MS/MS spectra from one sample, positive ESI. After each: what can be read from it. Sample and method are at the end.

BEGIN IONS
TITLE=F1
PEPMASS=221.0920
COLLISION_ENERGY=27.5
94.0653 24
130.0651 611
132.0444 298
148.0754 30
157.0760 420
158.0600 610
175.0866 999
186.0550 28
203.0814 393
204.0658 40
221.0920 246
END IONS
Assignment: Fragments: 175.0866 C10H11N2O+, 158.0600 C10H8NO+, 157.0760 C10H9N2+, 130.0651 C9H8N+. Tentatively Oxindolylalanine, NC(CC1C(=O)Nc2ccccc21)C(=O)O (C11H12N2O3, [M+H]+). Class: Indoles and derivatives. Confidence 0.64.
Possible structures for C11H12N2O3 [M+H]+ (probability): Oxindolylalanine, NC(CC1C(=O)Nc2ccccc21)C(=O)O, p=64%; O=C(O)C1CC2c3ccccc3NOC2N1, p=4%; 2-(3-amino-2-oxo-3,4-dihydro-1H-quinolin-4-yl)acetic acid, NC1C(=O)Nc2ccccc2C1CC(=O)O, p=4%; O=C(O)C1CC2(O)c3ccccc3NC2N1, p=3%; something else, p=25%

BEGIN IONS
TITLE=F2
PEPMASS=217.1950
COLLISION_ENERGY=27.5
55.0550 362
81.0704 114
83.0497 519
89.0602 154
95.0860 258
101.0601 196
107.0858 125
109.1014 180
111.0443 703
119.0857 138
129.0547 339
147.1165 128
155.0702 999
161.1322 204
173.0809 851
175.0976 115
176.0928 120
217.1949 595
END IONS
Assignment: Ion formula probably C16H25+. This spectrum alone may not be enough to confirm it. Much of the strong signal is not assigned to this ion.

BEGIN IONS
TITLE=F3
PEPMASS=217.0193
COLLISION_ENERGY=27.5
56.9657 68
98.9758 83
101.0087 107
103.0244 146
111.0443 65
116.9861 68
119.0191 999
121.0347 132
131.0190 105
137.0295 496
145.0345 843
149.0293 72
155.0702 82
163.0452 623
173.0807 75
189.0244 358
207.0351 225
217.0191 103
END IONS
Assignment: Mass differences fit CO to 189.0244, C3H2O3 to 131.0190.

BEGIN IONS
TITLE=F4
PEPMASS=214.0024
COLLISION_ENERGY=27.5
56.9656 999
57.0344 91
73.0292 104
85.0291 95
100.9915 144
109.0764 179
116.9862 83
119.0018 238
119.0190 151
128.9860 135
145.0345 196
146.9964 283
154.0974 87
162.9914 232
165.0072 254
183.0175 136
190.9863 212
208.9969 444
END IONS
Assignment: Reads as calcium adduct ion (CaC6H8NO5+). Confidence 0.94.

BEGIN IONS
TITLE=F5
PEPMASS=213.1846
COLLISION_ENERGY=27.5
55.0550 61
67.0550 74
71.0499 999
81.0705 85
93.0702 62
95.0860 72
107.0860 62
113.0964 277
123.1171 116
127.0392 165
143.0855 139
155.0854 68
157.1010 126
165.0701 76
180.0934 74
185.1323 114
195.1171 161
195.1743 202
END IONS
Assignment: Fragment formulas: 195.1743 C13H23O+, 113.0964 C7H13O+, 71.0499 C4H7O+. C13H25O2+; most likely C13H24O2 as [M+H]+. No structure assigned. Confidence 0.81.

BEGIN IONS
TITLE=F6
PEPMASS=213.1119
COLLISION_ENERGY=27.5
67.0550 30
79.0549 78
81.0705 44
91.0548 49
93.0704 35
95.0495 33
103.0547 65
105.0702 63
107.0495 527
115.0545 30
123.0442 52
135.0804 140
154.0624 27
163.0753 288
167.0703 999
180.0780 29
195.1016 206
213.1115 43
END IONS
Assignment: Main product ions: 167.0703 C9H11O3+, 107.0495 C7H7O+. Tentatively 4-(3-hydroxypropyl)-2,6-dimethoxyphenol, COc1cc(CCCO)cc(OC)c1O (C11H16O4, [M+H]+). Class: Phenols. Confidence 0.66.
Possible structures for C11H16O4 [M+H]+ (probability): 4-(3-hydroxypropyl)-2,6-dimethoxyphenol, COc1cc(CCCO)cc(OC)c1O, p=66%; something else, p=34%

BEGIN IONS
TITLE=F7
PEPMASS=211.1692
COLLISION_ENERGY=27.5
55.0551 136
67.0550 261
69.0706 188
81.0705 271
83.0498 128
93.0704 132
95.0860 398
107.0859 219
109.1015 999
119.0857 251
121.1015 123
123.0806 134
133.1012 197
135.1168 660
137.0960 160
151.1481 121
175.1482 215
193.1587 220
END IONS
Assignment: Assigned ions: 135.1168 C10H15+, 109.1015 C8H13+, 95.0860 C7H11+, 81.0705 C6H9+. C13H23O2+; most likely C13H22O2 as [M+H]+. No structure assigned. Confidence 0.83.

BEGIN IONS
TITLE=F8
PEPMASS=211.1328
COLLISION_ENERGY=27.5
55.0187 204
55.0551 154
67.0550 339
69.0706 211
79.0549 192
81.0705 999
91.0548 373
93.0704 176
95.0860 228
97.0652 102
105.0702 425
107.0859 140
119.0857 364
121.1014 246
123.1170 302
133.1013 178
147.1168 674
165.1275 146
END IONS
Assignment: Main product ions: 147.1168 C11H15+, 105.0702 C8H9+, 81.0705 C6H9+. A weak lead: FA 12:2;O2, C12H20O4, [M+H-H2O]+. Confidence 0.58.

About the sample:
Species named by the depositors: Lespedeza thunbergii subsp. Formosa
Acquired on: Q Exactive
Data set: Reference metabolome of Lespedeza thunbergii subsp. Formosa, several tissues, redundant spectra removed
